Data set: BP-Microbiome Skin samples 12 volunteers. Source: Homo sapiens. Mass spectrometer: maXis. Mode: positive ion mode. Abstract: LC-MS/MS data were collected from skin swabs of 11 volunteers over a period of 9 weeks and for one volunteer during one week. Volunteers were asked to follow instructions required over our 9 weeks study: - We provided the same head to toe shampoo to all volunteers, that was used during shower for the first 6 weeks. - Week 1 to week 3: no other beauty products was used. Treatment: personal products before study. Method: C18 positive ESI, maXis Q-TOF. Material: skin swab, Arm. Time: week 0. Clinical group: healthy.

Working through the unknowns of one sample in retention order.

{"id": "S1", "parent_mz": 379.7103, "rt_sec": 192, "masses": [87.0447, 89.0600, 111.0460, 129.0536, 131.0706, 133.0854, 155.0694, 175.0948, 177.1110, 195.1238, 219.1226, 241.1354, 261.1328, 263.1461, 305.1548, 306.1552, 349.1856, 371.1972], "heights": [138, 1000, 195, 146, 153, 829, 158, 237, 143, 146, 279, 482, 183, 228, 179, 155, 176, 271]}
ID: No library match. Formula: undetermined. By mass alone: 89.0600 C4H9O2+, 87.0447 C4H7O2+. Often a marker: 89.0600 (polyethylene glycol unit); isomers are possible.

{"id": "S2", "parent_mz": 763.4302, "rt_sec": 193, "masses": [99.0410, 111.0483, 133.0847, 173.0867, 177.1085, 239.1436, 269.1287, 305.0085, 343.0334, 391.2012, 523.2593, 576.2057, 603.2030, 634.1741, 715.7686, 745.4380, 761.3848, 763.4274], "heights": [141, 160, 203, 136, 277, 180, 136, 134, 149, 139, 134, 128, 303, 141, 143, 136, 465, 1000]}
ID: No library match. Formula: undetermined.

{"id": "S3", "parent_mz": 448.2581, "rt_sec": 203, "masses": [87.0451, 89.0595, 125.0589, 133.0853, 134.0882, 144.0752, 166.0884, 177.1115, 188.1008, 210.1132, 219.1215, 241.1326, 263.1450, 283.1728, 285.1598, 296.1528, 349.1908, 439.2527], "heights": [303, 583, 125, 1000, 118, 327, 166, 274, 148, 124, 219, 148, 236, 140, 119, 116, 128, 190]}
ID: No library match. Formula: undetermined. By mass alone: 144.0752 C5H10N3O2+, 89.0595 C4H9O2+, 87.0451 C4H7O2+. Often a marker: 89.0595 (polyethylene glycol unit); isomers are possible.

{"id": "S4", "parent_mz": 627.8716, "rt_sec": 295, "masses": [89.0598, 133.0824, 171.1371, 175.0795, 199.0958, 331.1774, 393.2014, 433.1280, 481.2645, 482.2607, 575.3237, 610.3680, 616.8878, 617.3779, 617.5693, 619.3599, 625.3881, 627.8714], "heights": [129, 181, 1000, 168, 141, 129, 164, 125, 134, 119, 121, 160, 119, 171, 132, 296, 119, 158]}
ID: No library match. Formula: undetermined. By mass alone: 89.0598 C4H9O2+.

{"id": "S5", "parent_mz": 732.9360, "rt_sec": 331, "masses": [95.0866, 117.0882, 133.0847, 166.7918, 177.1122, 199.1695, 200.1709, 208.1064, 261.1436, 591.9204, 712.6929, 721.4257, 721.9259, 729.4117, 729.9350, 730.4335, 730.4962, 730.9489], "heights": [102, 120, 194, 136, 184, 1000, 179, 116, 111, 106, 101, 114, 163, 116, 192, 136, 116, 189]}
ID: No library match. Formula: undetermined. Losses from the precursor: C2H8NO4P to 591.9204. By mass alone: 95.0866 C7H11+.
